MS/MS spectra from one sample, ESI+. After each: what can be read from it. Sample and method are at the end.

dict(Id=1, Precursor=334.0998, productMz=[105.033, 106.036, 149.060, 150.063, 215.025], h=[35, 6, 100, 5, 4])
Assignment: Unassigned. RT = 8.4 min

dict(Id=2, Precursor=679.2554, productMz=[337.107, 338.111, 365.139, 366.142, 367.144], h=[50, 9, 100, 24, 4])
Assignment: Candidate ion formulas, none certain: C40H39O10+ (score 0.19, explains 96%). RT = 8.8 min

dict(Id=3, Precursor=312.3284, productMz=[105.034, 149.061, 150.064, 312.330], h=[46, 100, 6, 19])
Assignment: The ion is C20H42NO+. This scan alone may not settle the call. Much of the strong signal is not assigned to this ion. RT = 8.9 min

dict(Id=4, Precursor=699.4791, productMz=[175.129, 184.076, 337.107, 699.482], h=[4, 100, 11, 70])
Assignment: A weak lead: PC 30:4, C38H68NO8P, [M+H]+. The selected precursor is its M+1 isotope peak. RT = 9.0 min

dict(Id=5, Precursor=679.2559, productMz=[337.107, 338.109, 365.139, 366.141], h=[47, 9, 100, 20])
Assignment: Candidate ion formulas, none certain: C40H39O10+ (score 0.13, explains 100%); C33H43O15+ (score 0.09, explains 100%). RT = 9.3 min

dict(Id=6, Precursor=565.5710, productMz=[281.299, 282.282, 283.285, 284.288, 299.308, 300.302, 309.331, 310.313, 311.315, 327.340, 328.342, 337.105, 565.570], h=[21, 87, 34, 5, 31, 8, 19, 100, 25, 37, 8, 20, 8], ann=["", "C18H36NO+", "", "", "C18H39N2O+", "", "", "C20H40NO+", "", "C20H43N2O+", "", "", "C36H73N2O2+ precursor"])
Assignment: [M+H]+ of C36H72N2O2; a weak lead is N-[2-(hexadecanoylamino)ethyl]octadecanamide, CCCCCCCCCCCCCCCCCC(=O)NCCNC(=O)CCCCCCCCCCCCCCC or something close to it. This scan alone may not settle the call. RT = 9.3 min.
Possible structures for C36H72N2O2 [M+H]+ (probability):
  N-[2-(hexadecanoylamino)ethyl]octadecanamide, CCCCCCCCCCCCCCCCCC(=O)NCCNC(=O)CCCCCCCCCCCCCCC (0.69)
  not listed (0.31)

dict(Id=7, Precursor=343.1563, productMz=[105.033, 106.037, 163.076, 164.078], h=[100, 3, 69, 11], ann=["C7H5O+", "", "C10H11O2+", ""])
Assignment: Tentatively Di(propylene glycol) dibenzoate, CC(COCC(C)OC(=O)c1ccccc1)OC(=O)c1ccccc1 (C20H22O5, [M+H]+). Class: Benzene and substituted derivatives. RT = 9.4 min.
Possible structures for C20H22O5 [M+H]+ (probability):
  Di(propylene glycol) dibenzoate, CC(COCC(C)OC(=O)c1ccccc1)OC(=O)c1ccccc1 (0.61)
  2-(2-benzoyloxypropoxy)propyl benzoate, CC(COC(=O)c1ccccc1)OCC(C)OC(=O)c1ccccc1 (0.11)
  3-(3-benzoyloxypropoxy)propyl benzoate, O=C(OCCCOCCCOC(=O)c1ccccc1)c1ccccc1 (0.10)
  2-(1-benzoyloxypropan-2-yloxy)propyl benzoate, CC(COC(=O)c1ccccc1)OC(C)COC(=O)c1ccccc1 (0.09)
  not listed (0.09)

dict(Id=8, Precursor=343.1552, productMz=[95.049, 105.033, 106.037, 149.061, 163.076, 164.080], h=[4, 99, 9, 4, 100, 14], ann=["", "C7H5O+", "", "", "C10H11O2+", ""])
Assignment: Tentatively Di(propylene glycol) dibenzoate, CC(COCC(C)OC(=O)c1ccccc1)OC(=O)c1ccccc1 (C20H22O5, [M+H]+). Class: Benzene and substituted derivatives. RT = 9.4 min.
Possible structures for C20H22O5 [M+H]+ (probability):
  Di(propylene glycol) dibenzoate, CC(COCC(C)OC(=O)c1ccccc1)OC(=O)c1ccccc1 (0.61)
  2-(2-benzoyloxypropoxy)propyl benzoate, CC(COC(=O)c1ccccc1)OCC(C)OC(=O)c1ccccc1 (0.11)
  3-(3-benzoyloxypropoxy)propyl benzoate, O=C(OCCCOCCCOC(=O)c1ccccc1)c1ccccc1 (0.10)
  2-(1-benzoyloxypropan-2-yloxy)propyl benzoate, CC(COC(=O)c1ccccc1)OC(C)COC(=O)c1ccccc1 (0.09)
  not listed (0.09)

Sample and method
Sample origin: Homo sapiens
MS platform: maXis
Study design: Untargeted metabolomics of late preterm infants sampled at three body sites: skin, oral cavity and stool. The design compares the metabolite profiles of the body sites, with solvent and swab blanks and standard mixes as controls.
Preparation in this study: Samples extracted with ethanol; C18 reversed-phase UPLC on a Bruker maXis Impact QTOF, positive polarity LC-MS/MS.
Method: C18 RP-UPLC maXis Impact positive mode
Clinical group: healthy late preterm infant
Material: feces
Accession: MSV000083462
